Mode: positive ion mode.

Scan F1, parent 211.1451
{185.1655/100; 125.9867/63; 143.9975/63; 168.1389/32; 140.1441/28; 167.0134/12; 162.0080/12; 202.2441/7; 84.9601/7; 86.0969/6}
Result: Ion formula C11H19N2O2+; adduct and structure open. This scan alone may not settle the call. Much of the strong signal is not assigned to this ion. Retention 462 s.

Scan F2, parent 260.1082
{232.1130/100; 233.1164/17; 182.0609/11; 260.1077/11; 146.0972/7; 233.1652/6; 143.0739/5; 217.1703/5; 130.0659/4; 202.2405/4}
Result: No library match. Formula candidates: C18H14NO+, score 0.89. If C18H14NO+: peaks explained: 232.1130 C17H14N+, 182.0609 C12H8NO+, 130.0659 C9H8N+. Precursor loses CO to 232.1130, C6H6 to 182.0609. Retention 735 s.

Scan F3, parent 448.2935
{136.0625/100 C5H6N5+; 295.2274/41 C18H31O3+; 277.2170/40 C18H29O2+; 284.0668/17; 389.8330/14; 202.2464/13; 317.1863/12 C18H25N2O3+; 287.2127/11 C18H27N2O+; 259.2080/10; 257.1101/9}
Result: Likely formula C23H37N5O4 ([M+H]+, ion C23H38N5O4+). This scan alone may not settle the call. Retention 875 s.

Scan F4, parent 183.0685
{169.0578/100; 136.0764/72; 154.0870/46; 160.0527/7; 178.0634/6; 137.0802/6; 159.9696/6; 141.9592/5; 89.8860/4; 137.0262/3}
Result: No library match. No confident formula. Retention 462 s.

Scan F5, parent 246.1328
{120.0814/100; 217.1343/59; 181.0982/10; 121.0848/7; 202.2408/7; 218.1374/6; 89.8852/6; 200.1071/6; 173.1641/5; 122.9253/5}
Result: [M+H]+ of C14H16N2O2; a weak lead is cyclo(L-Phe-D-Pro), O=C1NC(Cc2ccccc2)C(=O)N2CCCC12 or something close to it. What was isolated is the M+1 isotope of that ion. Retention 531 s.

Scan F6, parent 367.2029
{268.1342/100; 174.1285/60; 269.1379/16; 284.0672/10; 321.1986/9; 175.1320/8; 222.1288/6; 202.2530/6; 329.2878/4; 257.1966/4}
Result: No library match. Formula candidates: C22H27N2O3+, score 0.63. If right, neutral C22H26N2O3, [M+H]+. If C22H27N2O3+: main product ions: 268.1342 C17H18NO2+, 222.1288 C16H16N+, 174.1285 C12H16N+. Retention 969 s.

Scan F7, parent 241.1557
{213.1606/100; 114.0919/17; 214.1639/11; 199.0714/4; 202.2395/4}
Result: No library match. Formula candidates: C12H21N2O3+, score 0.78. If right, neutral C12H20N2O3, [M+H]+. If C12H21N2O3+: peaks explained: 213.1606 C11H21N2O2+, 114.0919 C6H12NO+. Precursor loses CO to 213.1606. Retention 538 s.

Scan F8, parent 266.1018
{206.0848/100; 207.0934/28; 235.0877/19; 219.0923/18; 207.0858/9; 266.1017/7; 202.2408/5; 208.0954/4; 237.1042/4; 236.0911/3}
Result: Likely formula C16H12N2O2 ([M+H]+, ion C16H13N2O2+). What was isolated is the M+1 isotope of that ion. Retention 490 s.

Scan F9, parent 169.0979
{108.0444/100 C6H6NO+ loss of C2H7NO; 126.0550/82 C6H8NO2+ loss of C2H5N; 169.0971/79 C8H13N2O2+ (precursor); 141.1024/29 C7H13N2O+ loss of CO; 84.9597/21; 89.8869/11; 70.0651/11 C4H8N+ loss of C4H5NO2; 125.9187/9; 109.0474/9; 155.8076/8}
Result: Likely formula C8H12N2O2 ([M+H]+, ion C8H13N2O2+). This scan alone may not settle the call. Retention 153 s.
Chance of each structure for C8H12N2O2 [M+H]+: Cyclo(-Ala-Pro), CC1N=C(O)C2CCCN2C1=O 25% | other 75%

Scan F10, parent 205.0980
{177.1023/100 C10H13N2O+ loss of CO; 120.0810/61 C8H10N+ loss of C3H3NO2; 127.0391/19; 178.0389/18; 128.0424/13; 196.0495/12; 132.0810/12 C9H10N+ loss of C2H3NO2; 150.0915/8 C9H12NO+ loss of C2HNO; 160.0759/7 C10H10NO+ loss of CH3NO; 89.8854/5}
Result: Likely formula C11H12N2O2 ([M+H]+, ion C11H13N2O2+). Retention 267 s.

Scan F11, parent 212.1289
{81.0338/100 C5H5O+; 141.1026/19; 169.0978/18; 125.0714/13; 89.8859/11; 202.2430/11; 185.0753/10; 166.1227/10 C10H16NO+ loss of CH2O2; 181.0982/9; 70.0653/8 C4H8N+}
Result: Likely formula C11H17NO3 ([M+H]+, ion C11H18NO3+). Retention 249 s.

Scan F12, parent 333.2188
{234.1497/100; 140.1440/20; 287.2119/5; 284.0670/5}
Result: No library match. Formula candidates: C19H29N2O3+, score 0.84. If right, neutral C19H28N2O3, [M+H]+. If C19H29N2O3+: main product ions: 287.2119 C18H27N2O+, 234.1497 C14H20NO2+, 140.1440 C9H18N+. Retention 762 s.

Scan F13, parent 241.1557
{178.0867/100 C10H12NO2+ loss of C2H9NO; 202.2402/16; 173.1584/10; 199.1769/9; 89.8848/8; 71.0168/8; 107.1273/8; 133.8929/7; 216.1355/7; 165.9774/7}
Result: Tentative composition C12H21N2O3+. Retention 302 s.

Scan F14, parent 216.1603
{132.1026/100 C6H14NO2+ loss of C5H8O; 86.0969/50 C5H12N+; 170.1547/13 C10H20NO+ loss of CH2O2; 202.2411/5; 169.1340/3; 89.8849/3}
Result: Tentative composition C11H22NO3+. The call may need more than this one scan. Retention 707 s.

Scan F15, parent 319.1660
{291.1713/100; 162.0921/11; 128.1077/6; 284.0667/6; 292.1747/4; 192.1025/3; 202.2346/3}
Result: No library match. Formula candidates: C17H23N2O4+, score 0.24. Precursor loses CO to 291.1713. Low-mass fragments fit 128.1077 C7H14NO+. Retention 577 s.

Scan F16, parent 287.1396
{231.1501/100 C14H19N2O+ loss of C2O2; 259.1450/67 C15H19N2O2+ loss of CO; 112.0763/26 C6H10NO+; 284.0670/17; 224.9668/15; 232.1536/11; 202.2415/7; 146.0970/6 C10H12N+; 222.9691/6; 89.8855/5}
Result: Tentative composition C16H19N2O3+. Retention 617 s.

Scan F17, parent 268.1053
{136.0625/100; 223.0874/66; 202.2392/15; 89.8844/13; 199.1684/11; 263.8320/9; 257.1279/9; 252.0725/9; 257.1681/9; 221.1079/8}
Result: Tentative composition C10H14N5O4+. Much of the strong signal is not assigned to this ion. Retention 499 s.

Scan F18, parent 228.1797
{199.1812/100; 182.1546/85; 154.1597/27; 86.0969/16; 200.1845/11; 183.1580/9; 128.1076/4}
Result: Likely formula C12H22N2O2 ([M+H]+, ion C12H23N2O2+). What was isolated is the M+1 isotope of that ion. Retention 592 s.

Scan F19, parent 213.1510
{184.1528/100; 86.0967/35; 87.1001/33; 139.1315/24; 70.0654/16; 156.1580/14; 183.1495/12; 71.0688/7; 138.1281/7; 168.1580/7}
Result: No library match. No confident formula. Low-mass fragments fit 138.1281 C9H16N+. Retention 388 s.

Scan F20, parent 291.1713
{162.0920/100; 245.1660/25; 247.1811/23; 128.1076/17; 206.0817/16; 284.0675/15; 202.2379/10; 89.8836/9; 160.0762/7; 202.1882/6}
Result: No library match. Formula candidates: C16H23N2O3+, score 0.91. If right, neutral C16H22N2O3, [M+H]+. If C16H23N2O3+: main product ions: 247.1811 C15H23N2O+, 245.1660 C15H21N2O+, 206.0817 C11H12NO3+, 162.0920 C10H12NO+, 160.0762 C10H10NO+, 128.1076 C7H14NO+. Precursor loses CO2 to 247.1811, CH2O2 to 245.1660. Retention 578 s.

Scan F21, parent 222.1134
{166.0870/100 C9H12NO2+ loss of C3H4O; 120.0814/85 C8H10N+ phenylalanine immonium; 176.1077/40 C11H14NO+ loss of CH2O2}
Result: Likely 3-phenyl-2-(propanoylamino)propanoic acid, CCC(=O)NC(Cc1ccccc1)C(=O)O (C12H15NO3, [M+H]+). Class: Carboxylic acids and derivatives. Retention 542 s.
Chance of each structure for C12H15NO3 [M+H]+: 3-phenyl-2-(propanoylamino)propanoic acid, CCC(=O)NC(Cc1ccccc1)C(=O)O 74% | other 26%

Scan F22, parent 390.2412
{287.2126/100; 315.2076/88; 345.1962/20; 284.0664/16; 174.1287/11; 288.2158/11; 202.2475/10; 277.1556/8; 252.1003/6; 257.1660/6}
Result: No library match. No confident formula. Precursor loses C2H5NO2 to 315.2076. Low-mass fragments fit 174.1287 C12H16N+. Retention 857 s.

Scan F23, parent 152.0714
{110.0604/100 C6H8NO+ loss of C2H2O; 128.0196/47; 146.0301/14; 152.0713/7 C8H10NO2+ (precursor); 110.0090/7; 129.0202/7; 100.0249/7; 143.8720/5; 70.0994/5; 76.9725/4}
Result: Tentative composition C8H10NO2+. The call may need more than this one scan. Retention 308 s.
Chance of each structure for C8H9NO2 [M+H]+: Acetaminophen, CC(=O)Nc1ccc(O)cc1 17% | other 83%

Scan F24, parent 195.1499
{167.1549/100 C10H19N2+ loss of CO; 138.1279/9 C9H16N+ loss of C2H3NO; 97.8701/8; 142.9109/7; 126.0525/7; 127.0861/7 C6H11N2O+ loss of C5H8; 70.0162/7; 76.9766/6}
Result: Tentative composition C11H19N2O+. Retention 590 s.

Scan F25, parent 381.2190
{268.1342/100 C17H18NO2+; 188.1443/43 C13H18N+; 284.0674/14; 202.2480/10; 335.2151/8; 199.1960/8; 329.2792/6; 132.0816/6 C9H10N+; 189.1478/6; 257.0931/6 C14H13N2O3+}
Result: Tentative composition C23H29N2O3+. This scan alone may not settle the call. Retention 1006 s.

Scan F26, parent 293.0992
{160.0612/100 C6H10NO4+; 132.0661/30 C5H10NO3+; 284.0677/12; 247.0939/10 C9H15N2O6+ loss of CH2O2; 202.2402/7; 173.1686/5; 89.8849/5; 257.2254/4; 257.1508/4; 257.2845/4}
Result: Tentative composition C10H17N2O8+. The call may need more than this one scan. Retention 749 s.
Chance of each structure for C10H16N2O8 [M+H]+: EDTA, O=C(O)CN(CCN(CC(=O)O)CC(=O)O)CC(=O)O 48% | other 52%

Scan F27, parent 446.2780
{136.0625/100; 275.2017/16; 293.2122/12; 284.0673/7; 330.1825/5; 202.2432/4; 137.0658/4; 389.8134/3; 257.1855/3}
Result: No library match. No confident formula. Retention 767 s.

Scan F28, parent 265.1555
{177.0554/100 C10H9O3+ loss of C4H12N2; 202.2426/14; 257.1244/12; 199.1862/11; 89.8854/10; 173.1608/9; 208.9110/8; 257.0825/8; 257.0526/8; 90.9337/8}
Result: [M+H]+ of C14H20N2O3; probably Feruloylputrescine, COc1cc(C=CC(=O)NCCCCN)ccc1O or a near isomer. Retention 621 s.
Chance of each structure for C14H20N2O3 [M+H]+: Feruloylputrescine, COc1cc(C=CC(=O)NCCCCN)ccc1O 38% | COc1ccc(C=CC(=O)NCCCCN)cc1O 4% | other 58%

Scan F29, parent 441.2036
{265.1555/100 C14H21N2O3+; 177.0554/39 C10H9O3+; 291.1345/17 C15H19N2O4+; 248.1291/13 C14H18NO3+; 284.0668/10; 247.1453/8 C14H19N2O2+; 389.8154/7; 202.2409/5; 266.1591/5; 257.1561/4}
Result: [M+H]+ of C24H28N2O6; best candidate, uncertain: Diferuloyl putrescine, COc1cc(C=CC(=O)NCCCCNC(=O)C=Cc2ccc(O)c(OC)c2)ccc1O. Class: Cinnamic acids and derivatives. Retention 620 s.
Chance of each structure for C24H28N2O6 [M+H]+: Diferuloyl putrescine, COc1cc(C=CC(=O)NCCCCNC(=O)C=Cc2ccc(O)c(OC)c2)ccc1O 55% | COc1ccc(C=CC(=O)NCCCCNC(=O)C=Cc2ccc(OC)c(O)c2)cc1O 4% | other 41%

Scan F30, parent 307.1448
{290.1183/100 C19H16NO2+ loss of NH3; 284.0664/13; 202.2479/10; 291.1226/7; 257.2453/6; 89.8878/6; 257.1690/5; 249.9900/5; 199.1948/4; 148.8501/4}
Result: Tentative composition C19H19N2O2+. Possibly formed in the source. Retention 943 s.

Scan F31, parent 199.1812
{154.1597/100 C10H20N+ loss of CH3NO; 86.0969/10 C5H12N+; 155.1625/5; 199.1778/4; 89.8841/4; 143.8834/4; 129.8591/4; 55.0483/3; 190.0994/3; 53.0448/3}
Result: Tentative composition C11H23N2O+. Class: Carboxylic acids and derivatives. This scan alone may not settle the call. Retention 606 s.

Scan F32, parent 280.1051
{136.0619/100 C5H6N5+; 149.0234/46 C8H5O3+; 280.1039/12 C11H14N5O4+ (precursor); 202.2487/6; 252.1081/6; 89.8884/5; 137.0656/5; 257.1740/4; 143.8864/4; 257.0241/4}
Result: Ion formula C11H14N5O4+; adduct and structure open. This scan alone may not settle the call. Retention 67 s.

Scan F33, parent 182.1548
{98.0970/100 C6H12N+ loss of C5H8O; 154.1598/36 C10H20N+ loss of CO; 114.0918/19 C6H12NO+ loss of C5H8; 164.1441/14 C11H18N+ loss of H2O; 126.0918/10 C7H12NO+ loss of C4H8; 89.8851/9; 92.8746/7; 165.9984/7; 76.0325/6; 51.9215/6}
Result: Likely formula C11H19NO ([M+H]+, ion C11H20NO+). Retention 612 s.

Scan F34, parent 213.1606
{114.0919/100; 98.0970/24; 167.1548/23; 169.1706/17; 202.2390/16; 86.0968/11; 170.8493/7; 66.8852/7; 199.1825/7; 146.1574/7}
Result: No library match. Formula candidates: C11H21N2O2+, score 0.75. If C11H21N2O2+: assigned ions: 169.1706 C10H21N2+, 167.1548 C10H19N2+, 114.0919 C6H12NO+, 98.0970 C6H12N+, 86.0968 C5H12N+. Precursor loses CO2 to 169.1706, CH2O2 to 167.1548. Retention 539 s.

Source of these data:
Species named by the depositors: Actinobacteria
Project: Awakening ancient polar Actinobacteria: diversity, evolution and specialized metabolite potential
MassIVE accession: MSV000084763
